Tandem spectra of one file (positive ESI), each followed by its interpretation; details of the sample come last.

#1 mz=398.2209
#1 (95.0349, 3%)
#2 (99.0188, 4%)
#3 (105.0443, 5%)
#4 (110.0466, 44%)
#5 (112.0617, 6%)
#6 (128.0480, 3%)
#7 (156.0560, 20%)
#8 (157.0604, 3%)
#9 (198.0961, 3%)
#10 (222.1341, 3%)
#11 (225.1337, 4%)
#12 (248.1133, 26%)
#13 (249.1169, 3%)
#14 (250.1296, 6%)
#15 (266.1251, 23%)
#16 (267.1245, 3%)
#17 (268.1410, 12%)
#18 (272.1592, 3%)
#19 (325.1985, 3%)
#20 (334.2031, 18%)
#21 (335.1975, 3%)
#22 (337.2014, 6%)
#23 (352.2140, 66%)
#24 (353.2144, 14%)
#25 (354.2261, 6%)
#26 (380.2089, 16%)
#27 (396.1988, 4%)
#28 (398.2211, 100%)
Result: Formula candidates: C21H28N5O3+ 0.24. Losses from the precursor: H2O to 380.2089, CH2O2 to 352.2140, CH2O2 + H2O to 334.2031. Low-mass fragments fit 105.0443 C6H5N2+, 99.0188 C3H3N2O2+, 95.0349 C3H3N4+. RT 152 s.

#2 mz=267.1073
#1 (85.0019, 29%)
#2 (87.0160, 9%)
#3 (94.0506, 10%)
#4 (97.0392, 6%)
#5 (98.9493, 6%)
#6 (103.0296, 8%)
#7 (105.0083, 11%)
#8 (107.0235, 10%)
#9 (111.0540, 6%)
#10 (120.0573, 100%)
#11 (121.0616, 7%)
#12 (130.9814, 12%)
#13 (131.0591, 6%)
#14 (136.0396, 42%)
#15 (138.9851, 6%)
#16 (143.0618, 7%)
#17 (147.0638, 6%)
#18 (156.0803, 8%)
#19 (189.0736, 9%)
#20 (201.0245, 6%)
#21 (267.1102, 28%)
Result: Low-mass fragments fit 97.0392 C4H5N2O+. RT 103 s.

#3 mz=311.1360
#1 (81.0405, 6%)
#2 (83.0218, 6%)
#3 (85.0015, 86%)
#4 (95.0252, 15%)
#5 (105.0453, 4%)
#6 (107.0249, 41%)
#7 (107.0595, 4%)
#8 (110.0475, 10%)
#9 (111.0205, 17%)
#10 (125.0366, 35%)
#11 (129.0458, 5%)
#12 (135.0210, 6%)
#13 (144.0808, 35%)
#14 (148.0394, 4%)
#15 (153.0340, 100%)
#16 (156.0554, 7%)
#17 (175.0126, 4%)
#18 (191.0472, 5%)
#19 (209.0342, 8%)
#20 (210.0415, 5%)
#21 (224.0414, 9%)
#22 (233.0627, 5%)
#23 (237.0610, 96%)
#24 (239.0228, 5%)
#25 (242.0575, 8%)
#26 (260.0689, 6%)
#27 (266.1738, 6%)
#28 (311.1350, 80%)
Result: Low-mass fragments fit 144.0808 C10H10N+. RT 66 s.

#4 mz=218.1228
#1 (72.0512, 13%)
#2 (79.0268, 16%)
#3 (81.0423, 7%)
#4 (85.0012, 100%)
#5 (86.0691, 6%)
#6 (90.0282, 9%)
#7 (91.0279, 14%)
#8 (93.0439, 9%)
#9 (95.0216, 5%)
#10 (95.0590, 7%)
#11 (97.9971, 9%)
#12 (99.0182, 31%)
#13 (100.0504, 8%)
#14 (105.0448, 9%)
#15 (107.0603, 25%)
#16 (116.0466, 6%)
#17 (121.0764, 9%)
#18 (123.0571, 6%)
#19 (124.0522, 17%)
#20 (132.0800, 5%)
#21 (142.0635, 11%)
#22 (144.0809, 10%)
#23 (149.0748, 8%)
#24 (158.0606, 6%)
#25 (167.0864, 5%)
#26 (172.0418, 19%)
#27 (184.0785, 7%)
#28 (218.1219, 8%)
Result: Low-mass fragments fit 100.0504 C3H6N3O+, 99.0182 C3H3N2O2+. RT 30 s.

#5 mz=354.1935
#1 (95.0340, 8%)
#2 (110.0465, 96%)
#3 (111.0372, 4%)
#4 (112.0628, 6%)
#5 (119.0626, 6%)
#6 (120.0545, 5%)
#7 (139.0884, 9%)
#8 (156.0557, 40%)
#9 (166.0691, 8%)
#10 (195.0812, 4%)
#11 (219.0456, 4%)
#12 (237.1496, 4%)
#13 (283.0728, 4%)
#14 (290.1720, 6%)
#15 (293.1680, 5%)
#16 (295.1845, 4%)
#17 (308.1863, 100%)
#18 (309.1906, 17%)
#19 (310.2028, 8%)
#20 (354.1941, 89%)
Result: Losses from the precursor: CH2O2 to 308.1863. RT 98 s.

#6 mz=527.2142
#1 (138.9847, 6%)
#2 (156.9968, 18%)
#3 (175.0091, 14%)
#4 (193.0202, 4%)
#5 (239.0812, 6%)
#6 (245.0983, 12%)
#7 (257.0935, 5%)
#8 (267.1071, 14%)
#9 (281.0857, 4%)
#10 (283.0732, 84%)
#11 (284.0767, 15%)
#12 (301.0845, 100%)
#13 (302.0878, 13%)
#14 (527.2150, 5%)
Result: Peaks explained: 267.1071 C10H19O8+, 245.0983 C6H17N2O8+, 239.0812 C14H11N2O2+. Tentative composition C26H31N4O8+. RT 140 s.

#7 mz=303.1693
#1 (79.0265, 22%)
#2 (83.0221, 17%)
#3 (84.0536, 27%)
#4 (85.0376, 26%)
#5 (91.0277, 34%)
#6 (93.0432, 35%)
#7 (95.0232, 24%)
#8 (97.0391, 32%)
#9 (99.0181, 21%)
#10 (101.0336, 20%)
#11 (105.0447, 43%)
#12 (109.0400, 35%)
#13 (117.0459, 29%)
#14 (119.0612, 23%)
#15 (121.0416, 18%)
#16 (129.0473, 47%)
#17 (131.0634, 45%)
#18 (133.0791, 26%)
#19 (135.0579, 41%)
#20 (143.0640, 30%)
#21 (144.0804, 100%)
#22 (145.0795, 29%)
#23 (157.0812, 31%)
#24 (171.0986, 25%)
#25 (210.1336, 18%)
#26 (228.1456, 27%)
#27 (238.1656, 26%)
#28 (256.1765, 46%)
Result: Low-mass fragments fit 144.0804 C10H10N+, 109.0400 C5H5N2O+, 105.0447 C6H5N2+, 99.0181 C3H3N2O2+, 97.0391 C4H5N2O+, 95.0232 C4H3N2O+. RT 162 s.

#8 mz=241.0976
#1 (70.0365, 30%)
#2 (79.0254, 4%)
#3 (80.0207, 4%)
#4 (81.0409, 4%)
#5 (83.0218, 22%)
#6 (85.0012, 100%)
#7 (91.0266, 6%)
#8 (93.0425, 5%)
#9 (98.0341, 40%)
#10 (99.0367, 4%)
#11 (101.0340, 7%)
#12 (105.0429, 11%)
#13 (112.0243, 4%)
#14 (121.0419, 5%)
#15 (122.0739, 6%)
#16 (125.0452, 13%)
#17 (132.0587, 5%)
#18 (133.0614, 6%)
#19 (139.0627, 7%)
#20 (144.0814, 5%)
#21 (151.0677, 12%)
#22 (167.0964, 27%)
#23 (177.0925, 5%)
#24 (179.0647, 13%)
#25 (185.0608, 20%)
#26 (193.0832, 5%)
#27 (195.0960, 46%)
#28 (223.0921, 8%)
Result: Losses from the precursor: C2H2O3 to 167.0964. Low-mass fragments fit 144.0814 C10H10N+. RT 51 s.

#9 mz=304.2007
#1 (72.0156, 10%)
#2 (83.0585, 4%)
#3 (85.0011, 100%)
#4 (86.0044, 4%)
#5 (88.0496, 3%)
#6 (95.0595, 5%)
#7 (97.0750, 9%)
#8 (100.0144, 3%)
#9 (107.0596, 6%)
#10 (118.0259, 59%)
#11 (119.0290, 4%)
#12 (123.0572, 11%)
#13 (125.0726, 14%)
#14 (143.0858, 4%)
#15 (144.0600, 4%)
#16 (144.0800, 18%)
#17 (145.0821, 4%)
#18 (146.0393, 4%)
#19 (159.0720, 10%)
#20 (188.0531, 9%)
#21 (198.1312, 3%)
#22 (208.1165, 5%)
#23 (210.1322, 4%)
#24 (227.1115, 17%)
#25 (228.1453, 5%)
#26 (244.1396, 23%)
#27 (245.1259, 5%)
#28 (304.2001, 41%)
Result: Low-mass fragments fit 144.0800 C10H10N+, 107.0596 C6H7N2+. RT 150 s.

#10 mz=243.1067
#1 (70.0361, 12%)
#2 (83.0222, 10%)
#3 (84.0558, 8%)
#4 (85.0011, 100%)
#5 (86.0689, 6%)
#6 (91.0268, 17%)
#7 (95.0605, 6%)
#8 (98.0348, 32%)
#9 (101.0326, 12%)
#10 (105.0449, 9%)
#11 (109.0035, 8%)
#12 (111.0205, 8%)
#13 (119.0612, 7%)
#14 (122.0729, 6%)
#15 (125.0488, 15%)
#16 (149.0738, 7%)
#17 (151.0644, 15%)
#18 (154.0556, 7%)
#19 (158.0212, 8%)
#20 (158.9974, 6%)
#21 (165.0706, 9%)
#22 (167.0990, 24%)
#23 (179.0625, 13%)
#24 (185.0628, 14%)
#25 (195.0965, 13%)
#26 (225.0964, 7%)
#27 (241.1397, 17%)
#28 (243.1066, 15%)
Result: Low-mass fragments fit 98.0348 C3H4N3O+. RT 45 s.

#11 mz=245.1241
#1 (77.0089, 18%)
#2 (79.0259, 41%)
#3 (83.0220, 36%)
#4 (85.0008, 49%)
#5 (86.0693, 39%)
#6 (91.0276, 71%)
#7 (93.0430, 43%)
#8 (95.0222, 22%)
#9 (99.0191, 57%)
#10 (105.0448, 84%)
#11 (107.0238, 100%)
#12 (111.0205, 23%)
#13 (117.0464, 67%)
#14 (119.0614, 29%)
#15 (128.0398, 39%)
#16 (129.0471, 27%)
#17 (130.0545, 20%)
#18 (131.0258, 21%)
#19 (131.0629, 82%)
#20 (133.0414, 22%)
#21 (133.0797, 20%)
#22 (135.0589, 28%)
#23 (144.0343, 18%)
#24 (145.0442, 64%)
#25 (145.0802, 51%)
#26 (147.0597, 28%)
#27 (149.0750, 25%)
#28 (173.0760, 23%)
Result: Low-mass fragments fit 99.0191 C3H3N2O2+. RT 131 s.

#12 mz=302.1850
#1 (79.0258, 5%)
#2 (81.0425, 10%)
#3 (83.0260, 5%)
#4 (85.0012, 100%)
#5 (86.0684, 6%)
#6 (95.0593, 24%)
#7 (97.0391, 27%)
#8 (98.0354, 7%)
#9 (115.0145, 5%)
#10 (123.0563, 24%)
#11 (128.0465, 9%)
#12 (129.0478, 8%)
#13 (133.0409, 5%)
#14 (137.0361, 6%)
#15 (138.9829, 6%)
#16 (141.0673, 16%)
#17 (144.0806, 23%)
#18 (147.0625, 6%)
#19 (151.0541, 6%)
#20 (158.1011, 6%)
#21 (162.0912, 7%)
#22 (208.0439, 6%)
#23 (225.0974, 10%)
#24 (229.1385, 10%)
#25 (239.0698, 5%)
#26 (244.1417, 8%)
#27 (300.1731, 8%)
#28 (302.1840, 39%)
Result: Low-mass fragments fit 144.0806 C10H10N+, 97.0391 C4H5N2O+. RT 85 s.

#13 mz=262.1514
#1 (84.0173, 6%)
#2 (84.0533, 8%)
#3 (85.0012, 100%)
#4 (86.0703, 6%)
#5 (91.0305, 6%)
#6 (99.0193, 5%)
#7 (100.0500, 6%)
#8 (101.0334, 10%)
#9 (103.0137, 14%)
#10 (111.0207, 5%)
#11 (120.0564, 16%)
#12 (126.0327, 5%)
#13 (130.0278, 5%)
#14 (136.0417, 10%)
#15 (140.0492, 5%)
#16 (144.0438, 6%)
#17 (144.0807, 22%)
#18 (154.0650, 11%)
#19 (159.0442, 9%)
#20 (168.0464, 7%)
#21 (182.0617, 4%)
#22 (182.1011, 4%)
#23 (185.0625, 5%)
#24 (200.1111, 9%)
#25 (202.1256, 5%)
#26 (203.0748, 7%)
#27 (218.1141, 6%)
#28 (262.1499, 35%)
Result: Low-mass fragments fit 100.0500 C3H6N3O+. RT 30 s.

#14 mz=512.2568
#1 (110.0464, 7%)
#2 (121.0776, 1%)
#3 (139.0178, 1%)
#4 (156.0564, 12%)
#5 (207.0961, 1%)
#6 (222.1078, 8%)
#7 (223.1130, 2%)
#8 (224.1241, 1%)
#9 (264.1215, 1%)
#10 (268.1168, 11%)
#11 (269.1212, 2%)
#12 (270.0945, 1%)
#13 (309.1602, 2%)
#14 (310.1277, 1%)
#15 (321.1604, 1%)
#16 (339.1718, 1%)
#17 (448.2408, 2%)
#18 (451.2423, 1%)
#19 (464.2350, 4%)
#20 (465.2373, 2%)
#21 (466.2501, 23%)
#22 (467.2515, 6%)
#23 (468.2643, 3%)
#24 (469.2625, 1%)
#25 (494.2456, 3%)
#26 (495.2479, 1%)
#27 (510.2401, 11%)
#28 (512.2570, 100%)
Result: Losses from the precursor: H2O to 494.2456, CO2 to 468.2643, CH2O2 to 466.2501. RT 163 s.

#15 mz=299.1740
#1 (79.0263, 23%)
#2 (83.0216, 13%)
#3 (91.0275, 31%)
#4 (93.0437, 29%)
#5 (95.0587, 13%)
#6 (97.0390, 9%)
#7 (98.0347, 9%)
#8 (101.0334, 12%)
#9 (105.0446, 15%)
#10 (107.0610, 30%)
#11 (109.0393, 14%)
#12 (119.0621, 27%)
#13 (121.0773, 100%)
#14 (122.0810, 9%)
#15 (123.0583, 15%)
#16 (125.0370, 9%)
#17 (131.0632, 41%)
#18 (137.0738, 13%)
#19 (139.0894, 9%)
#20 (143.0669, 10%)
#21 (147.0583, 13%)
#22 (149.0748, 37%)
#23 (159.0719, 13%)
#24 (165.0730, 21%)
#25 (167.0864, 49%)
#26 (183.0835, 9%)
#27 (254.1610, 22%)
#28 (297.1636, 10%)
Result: Low-mass fragments fit 109.0393 C5H5N2O+, 105.0446 C6H5N2+, 98.0347 C3H4N3O+, 97.0390 C4H5N2O+. RT 159 s.

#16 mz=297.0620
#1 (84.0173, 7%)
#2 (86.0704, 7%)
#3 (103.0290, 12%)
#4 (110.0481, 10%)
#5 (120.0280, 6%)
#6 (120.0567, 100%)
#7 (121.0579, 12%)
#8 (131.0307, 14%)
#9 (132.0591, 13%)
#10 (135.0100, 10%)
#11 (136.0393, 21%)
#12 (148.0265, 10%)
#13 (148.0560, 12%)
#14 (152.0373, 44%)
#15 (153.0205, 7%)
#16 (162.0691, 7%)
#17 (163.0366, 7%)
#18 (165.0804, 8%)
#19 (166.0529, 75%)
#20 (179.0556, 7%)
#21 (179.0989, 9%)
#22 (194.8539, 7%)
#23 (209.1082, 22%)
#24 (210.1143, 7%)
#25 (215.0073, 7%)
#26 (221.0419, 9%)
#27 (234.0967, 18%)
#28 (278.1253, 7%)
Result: Formula candidates: C10H13F3N2O3P+ 0.15. Low-mass fragments fit 86.0704 C3H8N3+. RT 32 s.

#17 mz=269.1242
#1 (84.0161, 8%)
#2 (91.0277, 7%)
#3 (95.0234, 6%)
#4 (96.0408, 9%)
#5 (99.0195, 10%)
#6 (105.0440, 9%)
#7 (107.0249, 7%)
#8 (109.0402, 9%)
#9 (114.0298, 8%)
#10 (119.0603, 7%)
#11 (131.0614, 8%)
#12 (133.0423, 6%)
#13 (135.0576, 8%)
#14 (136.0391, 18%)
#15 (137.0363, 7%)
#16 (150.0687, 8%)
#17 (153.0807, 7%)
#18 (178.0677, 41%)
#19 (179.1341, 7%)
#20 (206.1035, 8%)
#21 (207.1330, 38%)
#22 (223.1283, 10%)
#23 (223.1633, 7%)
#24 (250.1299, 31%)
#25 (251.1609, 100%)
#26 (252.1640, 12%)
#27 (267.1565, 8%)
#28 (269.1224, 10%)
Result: Low-mass fragments fit 119.0603 C7H7N2+, 105.0440 C6H5N2+, 95.0234 C4H3N2O+. RT 153 s.

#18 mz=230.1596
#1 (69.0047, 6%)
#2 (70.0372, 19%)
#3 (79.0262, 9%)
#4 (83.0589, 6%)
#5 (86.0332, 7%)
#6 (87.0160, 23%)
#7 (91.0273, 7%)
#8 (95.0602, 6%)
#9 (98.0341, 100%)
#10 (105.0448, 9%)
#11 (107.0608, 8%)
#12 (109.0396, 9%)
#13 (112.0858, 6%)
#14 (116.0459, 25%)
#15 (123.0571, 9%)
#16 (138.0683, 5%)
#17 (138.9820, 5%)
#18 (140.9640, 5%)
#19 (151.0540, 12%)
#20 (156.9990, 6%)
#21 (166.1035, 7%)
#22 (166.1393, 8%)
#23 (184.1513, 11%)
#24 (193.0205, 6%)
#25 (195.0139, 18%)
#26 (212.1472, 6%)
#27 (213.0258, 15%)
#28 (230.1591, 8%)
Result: Low-mass fragments fit 98.0341 C3H4N3O+, 95.0602 C5H7N2+. RT 165 s.

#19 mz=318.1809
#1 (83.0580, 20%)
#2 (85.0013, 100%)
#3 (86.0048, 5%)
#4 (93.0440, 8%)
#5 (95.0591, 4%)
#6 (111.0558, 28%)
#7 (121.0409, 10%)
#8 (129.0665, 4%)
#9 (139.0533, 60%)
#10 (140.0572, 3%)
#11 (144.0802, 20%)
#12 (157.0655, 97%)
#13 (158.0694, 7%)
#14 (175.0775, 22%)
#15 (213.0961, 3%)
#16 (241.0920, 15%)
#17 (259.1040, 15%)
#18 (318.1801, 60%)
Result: Low-mass fragments fit 144.0802 C10H10N+, 111.0558 C5H7N2O+, 93.0440 C5H5N2+. RT 148 s.

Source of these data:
Source: Cantharellus cascadensis
Mass spectrometer: impact HD
Material: mushroom fruiting body tissue
Setting: wild collected, mushroom festival, rural
Extract: methanol
Study: Mount Pisgah Mushrooms 2019 Samples
Keywords: Mushrooms, Mount Pisgah
